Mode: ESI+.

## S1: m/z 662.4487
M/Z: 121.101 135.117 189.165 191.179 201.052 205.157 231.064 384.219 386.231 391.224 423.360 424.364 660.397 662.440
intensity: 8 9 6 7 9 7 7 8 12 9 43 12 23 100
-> By mass alone: 135.117 C10H15+. Retention time: 636 s.

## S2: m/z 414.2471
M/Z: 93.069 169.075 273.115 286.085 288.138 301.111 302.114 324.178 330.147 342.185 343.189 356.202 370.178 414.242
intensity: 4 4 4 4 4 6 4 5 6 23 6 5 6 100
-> By mass alone: 93.069 C7H9+. Retention time: 612 s.

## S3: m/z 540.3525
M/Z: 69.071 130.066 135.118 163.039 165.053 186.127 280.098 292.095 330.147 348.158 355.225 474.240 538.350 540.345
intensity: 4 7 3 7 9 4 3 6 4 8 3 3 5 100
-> By mass alone: 130.066 C9H8N+, 69.071 C5H9+. Retention time: 618 s.

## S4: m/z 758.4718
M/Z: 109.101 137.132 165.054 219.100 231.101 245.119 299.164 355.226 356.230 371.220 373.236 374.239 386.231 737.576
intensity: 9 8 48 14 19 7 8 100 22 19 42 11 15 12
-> By mass alone: 137.132 C10H17+, 109.101 C8H13+. Retention time: 630 s.

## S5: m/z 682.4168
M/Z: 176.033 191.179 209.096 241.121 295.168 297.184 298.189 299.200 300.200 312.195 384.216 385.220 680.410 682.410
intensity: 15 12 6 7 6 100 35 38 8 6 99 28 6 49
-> Ranked ion formulas (unconfirmed): C36H61NO9P+ (97% of fragment height). Retention time: 610 s.

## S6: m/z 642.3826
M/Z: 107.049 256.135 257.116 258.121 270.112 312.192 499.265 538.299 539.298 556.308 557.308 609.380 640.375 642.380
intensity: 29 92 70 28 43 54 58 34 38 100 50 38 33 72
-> No confident match or formula. Retention time: 625 s.

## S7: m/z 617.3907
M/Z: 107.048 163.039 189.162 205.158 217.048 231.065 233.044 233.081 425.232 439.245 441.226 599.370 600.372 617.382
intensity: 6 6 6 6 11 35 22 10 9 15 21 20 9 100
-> Mass differences fit H2O to 599.370. Retention time: 611 s.

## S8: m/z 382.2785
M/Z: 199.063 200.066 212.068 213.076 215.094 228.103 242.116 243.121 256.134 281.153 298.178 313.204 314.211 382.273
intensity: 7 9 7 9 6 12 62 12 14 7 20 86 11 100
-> Ion C25H36NO2+, likely [M+H]+ of C25H35NO2; structure open. (p = 0.80). Retention time: 625 s.
Fragment ions: 228.103 C14H14NO2+; 242.116 C15H16NO2+; 256.134 C16H18NO2+; 281.153 C19H21O2+; 298.178 C19H24NO2+ (C6H12 lost); 313.204 C20H27NO2+•; 314.211 C20H28NO2+ (C5H8 lost)

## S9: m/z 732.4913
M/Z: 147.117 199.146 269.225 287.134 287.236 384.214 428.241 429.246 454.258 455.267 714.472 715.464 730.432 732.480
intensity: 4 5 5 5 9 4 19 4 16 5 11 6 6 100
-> Mass differences fit H2O to 714.472. By mass alone: 147.117 C11H15+. Retention time: 624 s.

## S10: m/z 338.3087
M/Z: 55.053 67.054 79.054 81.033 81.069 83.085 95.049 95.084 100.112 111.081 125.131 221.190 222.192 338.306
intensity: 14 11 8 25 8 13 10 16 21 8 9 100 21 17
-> Ion formula probably C21H40NO2+. (p = 0.83). Retention time: 615 s.
Fragment ions: 55.053 C4H7+; 67.054 C5H7+; 79.054 C6H7+; 81.033 C5H5O+; 83.085 C6H11+; 95.049 C6H7O+; 95.084 C7H11+; 100.112 C6H14N+; 111.081 C7H11O+; 125.131 C9H17+; 221.190 C15H25O+; 338.306 C21H40NO2+ (precursor)

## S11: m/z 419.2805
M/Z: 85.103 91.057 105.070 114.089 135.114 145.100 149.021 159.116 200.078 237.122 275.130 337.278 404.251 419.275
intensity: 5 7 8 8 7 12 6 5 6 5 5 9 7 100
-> Ion formula probably C23H40NaO5+. Retention time: 628 s.

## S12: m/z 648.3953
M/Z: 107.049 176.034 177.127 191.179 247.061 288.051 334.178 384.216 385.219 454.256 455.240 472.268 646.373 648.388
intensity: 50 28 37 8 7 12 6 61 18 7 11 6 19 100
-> No annotation. Retention time: 612 s.

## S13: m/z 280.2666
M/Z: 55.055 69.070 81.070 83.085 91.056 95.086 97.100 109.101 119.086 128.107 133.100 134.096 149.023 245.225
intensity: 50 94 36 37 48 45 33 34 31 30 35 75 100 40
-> Ion formula C18H34NO+; adduct and structure open. (p = 1.00). Retention time: 632 s.
Fragment ions: 55.055 C4H7+; 69.070 C5H9+; 81.070 C6H9+; 83.085 C6H11+; 95.086 C7H11+; 97.100 C7H13+; 109.101 C8H13+; 119.086 C9H11+; 128.107 C7H14NO+; 134.096 C9H12N+; 245.225 C18H29+ (H2O + NH3 lost)

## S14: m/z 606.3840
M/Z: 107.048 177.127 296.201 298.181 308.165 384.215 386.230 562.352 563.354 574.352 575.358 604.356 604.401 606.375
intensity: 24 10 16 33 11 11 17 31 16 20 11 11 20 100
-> Mass differences fit CH4O to 574.352. Ranked ion formulas (unconfirmed): C30H57NO9P+ (82% of fragment height). Retention time: 624 s.

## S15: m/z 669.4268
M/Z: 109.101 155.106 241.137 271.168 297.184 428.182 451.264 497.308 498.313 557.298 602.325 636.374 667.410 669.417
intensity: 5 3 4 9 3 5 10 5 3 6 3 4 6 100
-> By mass alone: 109.101 C8H13+. Retention time: 616 s.

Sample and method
Source: Stachybotrys
MS platform: Xevo G2 Q-Tof
Treatment: SAHA (HDAC inhibitor)
Title: Stachybotrys at
